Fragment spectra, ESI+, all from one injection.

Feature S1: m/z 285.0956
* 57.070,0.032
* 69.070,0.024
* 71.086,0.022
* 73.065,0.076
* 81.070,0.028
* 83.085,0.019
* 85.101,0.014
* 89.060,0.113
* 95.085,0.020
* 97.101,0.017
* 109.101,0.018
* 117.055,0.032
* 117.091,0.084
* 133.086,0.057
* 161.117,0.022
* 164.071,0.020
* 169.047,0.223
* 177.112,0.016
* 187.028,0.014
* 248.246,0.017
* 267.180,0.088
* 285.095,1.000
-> Ion formula probably C11H18NaO7+. This scan alone may not settle the call. Estimated probability 0.58. RT = 3.1 min.
Assigned peaks: 285.095: C11H18NaO7+ precursor; 177.112: C8H17O4+; 169.047: C6H10NaO4+; 161.117: C8H17O3+; 133.086: C6H13O3+; 117.091: C6H13O2+; 117.055: C5H9O3+; 109.101: C8H13+; 97.101: C7H13+; 95.085: C7H11+; 89.060: C4H9O2+; 85.101: C6H13+; 83.085: C6H11+; 81.070: C6H9+; 73.065: C4H9O+; 71.086: C5H11+; 69.070: C5H9+; 57.070: C4H9+

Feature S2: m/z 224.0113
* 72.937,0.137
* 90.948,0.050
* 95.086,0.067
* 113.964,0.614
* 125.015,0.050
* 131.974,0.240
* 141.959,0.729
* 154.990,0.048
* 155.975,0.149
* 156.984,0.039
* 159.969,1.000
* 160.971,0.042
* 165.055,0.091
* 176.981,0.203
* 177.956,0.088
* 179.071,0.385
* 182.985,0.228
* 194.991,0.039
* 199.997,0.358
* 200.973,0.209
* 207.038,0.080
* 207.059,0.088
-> Likely inorganic or metal-containing ion. Estimated probability 0.80. RT = 3.2 min

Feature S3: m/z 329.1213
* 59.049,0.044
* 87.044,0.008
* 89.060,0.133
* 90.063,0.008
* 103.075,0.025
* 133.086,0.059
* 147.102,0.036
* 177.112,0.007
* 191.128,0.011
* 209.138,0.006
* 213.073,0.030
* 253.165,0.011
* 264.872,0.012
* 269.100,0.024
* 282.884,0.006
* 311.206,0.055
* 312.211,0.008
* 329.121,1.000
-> Ion formula probably C13H22NaO8+. This scan alone may not settle the call. Estimated probability 0.68. RT = 3.2 min.
Assigned peaks: 329.121: C13H22NaO8+ precursor; 269.100: C11H18NaO6+; 213.073: C8H14NaO5+; 209.138: C9H21O5+; 191.128: C9H19O4+; 177.112: C8H17O4+; 147.102: C7H15O3+; 133.086: C6H13O3+; 103.075: C5H11O2+; 89.060: C4H9O2+; 87.044: C4H7O2+; 59.049: C3H7O+

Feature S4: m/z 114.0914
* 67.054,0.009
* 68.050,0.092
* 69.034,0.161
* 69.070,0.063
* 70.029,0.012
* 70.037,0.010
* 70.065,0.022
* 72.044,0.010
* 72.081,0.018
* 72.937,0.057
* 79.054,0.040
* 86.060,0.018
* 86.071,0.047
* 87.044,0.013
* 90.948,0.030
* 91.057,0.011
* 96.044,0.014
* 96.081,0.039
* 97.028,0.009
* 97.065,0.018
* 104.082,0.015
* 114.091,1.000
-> Tentatively Caprolactam, OC1=NCCCCC1 (C6H11NO, [M+H]+). Estimated probability 0.66. RT = 3.2 min.
Assigned peaks: 114.091: C6H12NO+ precursor; 97.065: C6H9O+; 96.081: C6H10N+; 86.060: C4H8NO+; 79.054: C6H7+; 72.081: C4H10N+; 72.044: C3H6NO+; 70.065: C4H8N+; 70.029: C3H4NO+; 69.070: C5H9+; 69.034: C4H5O+; 68.050: C4H6N+; 67.054: C5H7+
Candidates, with the chance of each: Caprolactam, OC1=NCCCCC1 as [M+H]+ (0.66); Aminocaproic acid, NCCCCCC(=O)O as [M+H-H2O]+ (0.04); none of these (0.30)

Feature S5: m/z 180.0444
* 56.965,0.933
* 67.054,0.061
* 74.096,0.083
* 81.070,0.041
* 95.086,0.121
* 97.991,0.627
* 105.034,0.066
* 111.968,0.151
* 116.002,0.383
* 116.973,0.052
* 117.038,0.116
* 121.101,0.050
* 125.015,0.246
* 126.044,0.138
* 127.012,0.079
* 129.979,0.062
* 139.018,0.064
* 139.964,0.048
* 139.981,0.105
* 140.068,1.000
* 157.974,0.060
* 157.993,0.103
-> Unassigned. RT = 3.2 min

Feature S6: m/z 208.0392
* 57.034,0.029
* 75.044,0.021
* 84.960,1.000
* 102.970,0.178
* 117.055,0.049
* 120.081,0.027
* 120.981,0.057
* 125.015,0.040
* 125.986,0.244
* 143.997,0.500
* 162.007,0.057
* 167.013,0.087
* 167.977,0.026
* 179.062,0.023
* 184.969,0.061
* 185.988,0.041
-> Probably not a sample metabolite as such: calcium adduct ion, CaC7H10N3O2+. Estimated probability 0.63. RT = 3.2 min

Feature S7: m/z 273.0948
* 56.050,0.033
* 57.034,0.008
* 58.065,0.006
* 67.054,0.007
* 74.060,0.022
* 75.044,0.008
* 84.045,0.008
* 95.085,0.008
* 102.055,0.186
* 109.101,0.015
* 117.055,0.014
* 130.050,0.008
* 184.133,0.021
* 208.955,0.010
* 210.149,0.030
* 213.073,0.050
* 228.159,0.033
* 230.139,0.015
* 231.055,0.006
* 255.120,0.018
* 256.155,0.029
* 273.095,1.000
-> Ion formula C10H18NaO7+; adduct and structure open. This scan alone may not settle the call. RT = 3.3 min

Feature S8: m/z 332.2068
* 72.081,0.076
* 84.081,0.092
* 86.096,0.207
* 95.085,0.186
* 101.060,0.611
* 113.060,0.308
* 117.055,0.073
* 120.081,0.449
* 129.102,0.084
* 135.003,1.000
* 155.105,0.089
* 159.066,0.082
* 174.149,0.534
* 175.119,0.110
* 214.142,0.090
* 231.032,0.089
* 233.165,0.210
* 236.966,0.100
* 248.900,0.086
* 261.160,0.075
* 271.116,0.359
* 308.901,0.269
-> By mass alone: 174.149 C9H20NO2+, 129.102 C6H13N2O+, 120.081 C8H10N+, 117.055 C5H9O3+, 113.060 C6H9O2+, 101.060 C5H9O2+, 95.085 C7H11+, 86.096 C5H12N+, 84.081 C5H10N+, 72.081 C4H10N+. RT = 3.3 min

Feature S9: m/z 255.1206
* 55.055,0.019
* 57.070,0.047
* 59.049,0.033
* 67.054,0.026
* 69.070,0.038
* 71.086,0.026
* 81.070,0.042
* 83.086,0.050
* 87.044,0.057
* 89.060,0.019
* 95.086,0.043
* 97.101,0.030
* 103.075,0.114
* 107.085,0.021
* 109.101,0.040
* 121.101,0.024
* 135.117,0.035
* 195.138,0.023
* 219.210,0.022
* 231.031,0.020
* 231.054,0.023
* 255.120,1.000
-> Likely formula C11H20O5 ([M+Na]+, ion C11H20NaO5+). This scan alone may not settle the call. Estimated probability 0.87. RT = 3.3 min.
Assigned peaks: 255.120: C11H20NaO5+ precursor; 135.117: C10H15+; 121.101: C9H13+; 109.101: C8H13+; 107.085: C8H11+; 103.075: C5H11O2+; 97.101: C7H13+; 95.086: C7H11+; 89.060: C4H9O2+; 87.044: C4H7O2+; 83.086: C6H11+; 81.070: C6H9+; 71.086: C5H11+; 69.070: C5H9+; 67.054: C5H7+; 59.049: C3H7O+; 57.070: C4H9+; 55.055: C4H7+

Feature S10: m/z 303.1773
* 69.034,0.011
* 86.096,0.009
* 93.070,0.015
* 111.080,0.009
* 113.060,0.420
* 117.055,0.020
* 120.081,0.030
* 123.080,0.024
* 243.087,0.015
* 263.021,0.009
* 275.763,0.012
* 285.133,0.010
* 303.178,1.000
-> By mass alone: 123.080 C8H11O+, 120.081 C8H10N+. RT = 3.3 min

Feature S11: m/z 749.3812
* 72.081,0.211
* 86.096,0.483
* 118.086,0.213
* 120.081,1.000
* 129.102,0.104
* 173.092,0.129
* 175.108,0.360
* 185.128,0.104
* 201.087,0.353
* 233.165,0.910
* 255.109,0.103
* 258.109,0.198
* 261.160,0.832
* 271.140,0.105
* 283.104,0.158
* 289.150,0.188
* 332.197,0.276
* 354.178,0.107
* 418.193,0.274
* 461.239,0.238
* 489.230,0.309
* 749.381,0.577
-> Likely formula C34H52N8O11 ([M+H]+, ion C34H53N8O11+). Class: Polypeptides. Estimated probability 0.88. RT = 3.3 min.
Assigned peaks: 749.381: C34H53N8O11+ precursor; 489.230: C19H33N6O9+; 418.193: C16H28N5O8+; 354.178: C15H24N5O5+; 332.197: C18H26N3O3+; 289.150: C11H21N4O5+; 271.140: C11H19N4O4+; 261.160: C15H21N2O2+; 233.165: C14H21N2O+; 201.087: C8H13N2O4+; 185.128: C9H17N2O2+; 175.108: C7H15N2O3+; 173.092: C7H13N2O3+; 129.102: C6H13N2O+; 120.081: C8H10N+; 118.086: C5H12NO2+; 86.096: C5H12N+; 72.081: C4H10N+
Candidates for C34H52N8O11 [M+H]+, with the chance of each: CC(C)CC(NC(=O)C(N)Cc1ccccc1)C(=O)NC(C)C(=O)NC(CCC(=O)O)C(=O)NCC(=O)NCC(=O)NCC(=O)NC(C(=O)O)C(C)C (in silico) (0.11); none of these (0.89)

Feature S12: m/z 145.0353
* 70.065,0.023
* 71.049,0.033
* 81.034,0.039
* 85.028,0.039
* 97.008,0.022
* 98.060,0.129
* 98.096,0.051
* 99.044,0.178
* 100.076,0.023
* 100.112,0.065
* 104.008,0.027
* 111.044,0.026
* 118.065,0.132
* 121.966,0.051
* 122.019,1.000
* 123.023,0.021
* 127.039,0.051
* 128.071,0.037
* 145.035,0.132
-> By mass alone: 99.044 C5H7O2+. RT = 3.3 min

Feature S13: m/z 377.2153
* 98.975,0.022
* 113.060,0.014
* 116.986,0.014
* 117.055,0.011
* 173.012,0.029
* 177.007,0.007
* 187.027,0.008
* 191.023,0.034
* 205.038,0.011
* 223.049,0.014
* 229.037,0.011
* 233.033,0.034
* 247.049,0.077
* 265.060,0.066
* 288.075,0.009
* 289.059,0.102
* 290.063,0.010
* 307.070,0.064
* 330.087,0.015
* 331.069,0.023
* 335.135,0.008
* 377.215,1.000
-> Ion formula C16H34NaO8+; adduct and structure open. This ion alone may not settle the call. RT = 3.4 min

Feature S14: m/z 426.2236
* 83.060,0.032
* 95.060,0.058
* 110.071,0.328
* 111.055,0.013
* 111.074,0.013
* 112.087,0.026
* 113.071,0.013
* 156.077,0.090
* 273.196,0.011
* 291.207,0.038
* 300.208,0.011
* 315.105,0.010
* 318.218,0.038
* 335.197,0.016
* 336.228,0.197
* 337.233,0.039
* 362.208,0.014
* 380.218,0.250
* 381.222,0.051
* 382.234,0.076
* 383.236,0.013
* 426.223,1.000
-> Ion formula probably C20H32N3O7+. Estimated probability 0.51. RT = 3.4 min.
Assigned peaks: 426.223: C20H32N3O7+ precursor; 382.234: C19H32N3O5+; 380.218: C19H30N3O5+; 362.208: C19H28N3O4+; 336.228: C18H30N3O3+; 335.197: C18H27N2O4+; 318.218: C18H28N3O2+; 291.207: C17H27N2O2+; 156.077: C6H10N3O2+; 112.087: C5H10N3+; 111.055: C5H7N2O+; 110.071: C5H8N3+; 95.060: C5H7N2+; 83.060: C4H7N2+

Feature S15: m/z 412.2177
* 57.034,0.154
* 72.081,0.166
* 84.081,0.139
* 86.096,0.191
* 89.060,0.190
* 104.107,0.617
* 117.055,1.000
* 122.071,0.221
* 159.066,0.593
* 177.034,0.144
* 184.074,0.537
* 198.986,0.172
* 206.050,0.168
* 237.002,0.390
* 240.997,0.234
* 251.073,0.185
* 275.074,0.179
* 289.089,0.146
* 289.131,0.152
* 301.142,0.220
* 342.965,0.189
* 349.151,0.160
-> By mass alone: 122.071 C6H8N3+, 117.055 C5H9O3+, 104.107 C5H14NO+, 89.060 C4H9O2+, 86.096 C5H12N+, 84.081 C5H10N+, 72.081 C4H10N+, 57.034 C3H5O+. RT = 3.4 min

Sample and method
Source: Baboon
MS platform: Q Exactive
Study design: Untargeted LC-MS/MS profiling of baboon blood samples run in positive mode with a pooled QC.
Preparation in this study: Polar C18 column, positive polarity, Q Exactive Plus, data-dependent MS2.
Material: blood
Method: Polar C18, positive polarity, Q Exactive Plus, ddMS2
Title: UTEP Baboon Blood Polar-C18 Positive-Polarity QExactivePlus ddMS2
